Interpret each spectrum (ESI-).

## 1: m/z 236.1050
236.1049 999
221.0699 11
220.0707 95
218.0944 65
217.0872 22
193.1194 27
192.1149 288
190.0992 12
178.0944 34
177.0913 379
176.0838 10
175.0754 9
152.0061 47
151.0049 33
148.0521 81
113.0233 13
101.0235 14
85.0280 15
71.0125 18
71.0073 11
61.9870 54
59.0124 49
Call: Mass differences fit H2O to 218.0944, CO2 to 192.1149. Formula: undetermined. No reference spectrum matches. Energy setting: 27.5.

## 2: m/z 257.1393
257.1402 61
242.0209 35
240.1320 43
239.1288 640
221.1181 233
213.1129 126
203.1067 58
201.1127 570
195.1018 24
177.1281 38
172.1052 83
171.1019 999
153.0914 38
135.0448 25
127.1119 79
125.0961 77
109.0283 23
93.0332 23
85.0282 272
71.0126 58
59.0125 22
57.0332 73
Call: Ion formula probably C13H21O5-. The call may need more than this one scan. Energy setting: 27.5.
Fragment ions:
- 201.1127: C10H17O4- loss of C3H4O
- 213.1129: C11H17O4- loss of C2H4O
- 221.1181: C13H17O3- loss of 2 H2O
- 239.1288: C13H19O4- loss of H2O
- 257.1402: C13H21O5- (precursor)

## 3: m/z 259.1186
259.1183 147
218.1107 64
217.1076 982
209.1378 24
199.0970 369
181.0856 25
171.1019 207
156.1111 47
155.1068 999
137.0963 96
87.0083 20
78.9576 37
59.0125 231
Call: Mass differences fit C2H2O to 217.1076, C2H4O2 to 199.0970. Formula: undetermined. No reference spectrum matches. Energy setting: 27.5.

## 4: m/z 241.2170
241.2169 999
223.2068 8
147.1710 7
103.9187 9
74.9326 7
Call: Likely formula C15H30O2 ([M-H]-, ion C15H29O2-). Energy setting: 27.5.

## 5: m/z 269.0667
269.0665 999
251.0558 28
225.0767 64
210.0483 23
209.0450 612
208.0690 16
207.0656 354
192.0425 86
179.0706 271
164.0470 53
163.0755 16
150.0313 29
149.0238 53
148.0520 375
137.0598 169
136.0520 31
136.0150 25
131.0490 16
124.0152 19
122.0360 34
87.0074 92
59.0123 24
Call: Mass differences fit CO2 to 225.0767, C2H4O2 to 209.0450. By mass alone: 122.0360 C5H4N3O-. Formula: undetermined. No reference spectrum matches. Energy setting: 27.5.

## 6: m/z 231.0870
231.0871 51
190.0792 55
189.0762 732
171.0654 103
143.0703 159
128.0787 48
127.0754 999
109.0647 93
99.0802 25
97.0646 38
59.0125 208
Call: Mass differences fit C2H2O to 189.0762, C2H4O2 to 171.0654. Formula: undetermined. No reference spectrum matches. Energy setting: 27.5.

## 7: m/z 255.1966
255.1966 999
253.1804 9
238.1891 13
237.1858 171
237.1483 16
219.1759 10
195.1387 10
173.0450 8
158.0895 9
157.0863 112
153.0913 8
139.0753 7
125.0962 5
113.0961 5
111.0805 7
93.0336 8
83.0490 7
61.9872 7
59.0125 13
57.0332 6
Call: Likely formula C15H28O3 ([M-H]-, ion C15H27O3-). Energy setting: 27.5.
Fragment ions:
- 157.0863: C8H13O3- loss of C7H14
- 195.1387: C12H19O2- loss of C3H8O
- 219.1759: C15H23O- loss of 2 H2O
- 237.1858: C15H25O2- loss of H2O
- 255.1966: C15H27O3- (precursor)

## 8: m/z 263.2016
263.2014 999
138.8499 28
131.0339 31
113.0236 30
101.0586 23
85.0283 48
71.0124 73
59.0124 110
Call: Composition C17H27O2-; not identified further. Energy setting: 27.5.

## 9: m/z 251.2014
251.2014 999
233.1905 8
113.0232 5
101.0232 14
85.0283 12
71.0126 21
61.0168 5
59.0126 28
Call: Composition C16H27O2-; not identified further. Energy setting: 27.5.

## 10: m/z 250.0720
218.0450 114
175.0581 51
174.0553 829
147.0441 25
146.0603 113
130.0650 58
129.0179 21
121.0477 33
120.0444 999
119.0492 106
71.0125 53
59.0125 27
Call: Likely formula C12H13NO5 ([M-H]-, ion C12H12NO5-). Energy setting: 27.5.

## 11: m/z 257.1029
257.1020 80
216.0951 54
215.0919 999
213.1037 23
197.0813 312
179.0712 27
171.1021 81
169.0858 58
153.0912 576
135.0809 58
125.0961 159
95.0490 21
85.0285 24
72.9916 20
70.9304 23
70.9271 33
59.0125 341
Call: Ion formula probably C12H17O6-. The call may need more than this one scan. Energy setting: 27.5.
Fragment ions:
- 135.0809: C9H11O-
- 171.1021: C9H15O3- loss of C3H2O3
- 197.0813: C10H13O4- loss of C2H4O2
- 215.0919: C10H15O5- loss of C2H2O
- 257.1020: C12H17O6- (precursor)

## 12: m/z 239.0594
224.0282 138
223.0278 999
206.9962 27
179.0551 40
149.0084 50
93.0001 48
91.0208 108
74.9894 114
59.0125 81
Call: Formula candidates: C8H15O6S-, score 0.18. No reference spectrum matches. Energy setting: 27.5.

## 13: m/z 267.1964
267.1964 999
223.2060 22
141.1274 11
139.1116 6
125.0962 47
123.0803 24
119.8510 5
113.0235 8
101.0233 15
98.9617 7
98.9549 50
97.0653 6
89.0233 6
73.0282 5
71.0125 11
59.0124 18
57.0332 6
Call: Composition C16H27O3-; not identified further. Energy setting: 27.5.

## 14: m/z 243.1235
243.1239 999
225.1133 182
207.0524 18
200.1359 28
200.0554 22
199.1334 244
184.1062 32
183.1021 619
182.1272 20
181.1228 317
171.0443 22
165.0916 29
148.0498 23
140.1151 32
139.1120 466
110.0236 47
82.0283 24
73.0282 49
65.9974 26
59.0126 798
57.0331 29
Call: Mass differences fit H2O to 225.1133, CO2 to 199.1334, C2H4O2 to 183.1021. Formula: undetermined. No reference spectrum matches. Energy setting: 27.5.

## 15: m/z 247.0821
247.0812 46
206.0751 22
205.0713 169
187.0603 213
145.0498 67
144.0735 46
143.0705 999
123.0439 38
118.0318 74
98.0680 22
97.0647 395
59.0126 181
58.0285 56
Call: Composition C10H15O7-; not identified further. Energy setting: 27.5.

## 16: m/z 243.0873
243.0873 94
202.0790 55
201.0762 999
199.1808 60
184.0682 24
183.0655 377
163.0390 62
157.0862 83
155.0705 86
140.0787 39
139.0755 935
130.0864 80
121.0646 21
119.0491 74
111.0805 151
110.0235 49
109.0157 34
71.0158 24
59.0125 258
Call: Mass differences fit C2H2O to 201.0762, C2H4O2 to 183.0655. Formula: undetermined. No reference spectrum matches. Energy setting: 27.5.

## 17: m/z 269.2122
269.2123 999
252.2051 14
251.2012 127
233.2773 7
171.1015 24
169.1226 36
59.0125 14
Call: Mass differences fit H2O to 251.2012. Formula candidates: C16H29O3-, score 0.92. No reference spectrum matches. Energy setting: 27.5.

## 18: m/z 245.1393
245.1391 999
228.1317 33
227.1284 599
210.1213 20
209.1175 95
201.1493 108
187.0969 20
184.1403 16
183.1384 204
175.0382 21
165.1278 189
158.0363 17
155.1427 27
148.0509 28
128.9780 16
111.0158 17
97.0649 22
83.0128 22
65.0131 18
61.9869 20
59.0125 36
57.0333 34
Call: Mass differences fit H2O to 227.1284, 2 H2O to 209.1175, CO2 to 201.1493. Formula: undetermined. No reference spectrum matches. Energy setting: 27.5.

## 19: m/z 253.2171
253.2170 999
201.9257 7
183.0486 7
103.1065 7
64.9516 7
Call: Composition C16H29O2-; not identified further. Energy setting: 27.5.

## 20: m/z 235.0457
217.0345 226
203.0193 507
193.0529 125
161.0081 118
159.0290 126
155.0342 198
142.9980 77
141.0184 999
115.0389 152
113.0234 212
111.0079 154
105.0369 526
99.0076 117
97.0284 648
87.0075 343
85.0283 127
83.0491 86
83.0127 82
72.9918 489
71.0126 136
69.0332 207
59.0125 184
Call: Mass differences fit H2O to 217.0345, CH4O to 203.0193. Formula: undetermined. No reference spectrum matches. Energy setting: 27.5.

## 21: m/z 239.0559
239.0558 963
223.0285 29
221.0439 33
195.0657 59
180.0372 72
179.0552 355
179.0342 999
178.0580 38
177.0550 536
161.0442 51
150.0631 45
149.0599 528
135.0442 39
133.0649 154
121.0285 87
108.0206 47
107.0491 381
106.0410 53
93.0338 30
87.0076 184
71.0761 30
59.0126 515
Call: Ion formula probably C11H11O6-. The call may need more than this one scan. Energy setting: 27.5.

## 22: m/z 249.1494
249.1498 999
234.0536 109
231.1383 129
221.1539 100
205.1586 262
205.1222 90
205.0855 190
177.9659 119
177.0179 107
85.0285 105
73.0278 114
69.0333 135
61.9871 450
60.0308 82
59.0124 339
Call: Composition C15H21O3-; not identified further. Energy setting: 27.5.

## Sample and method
Organism listed for the study: Opuntia dillenii
Instrument: Q Exactive
Study: Reference metabolome of Opuntia dillenii, several tissues, redundant spectra removed
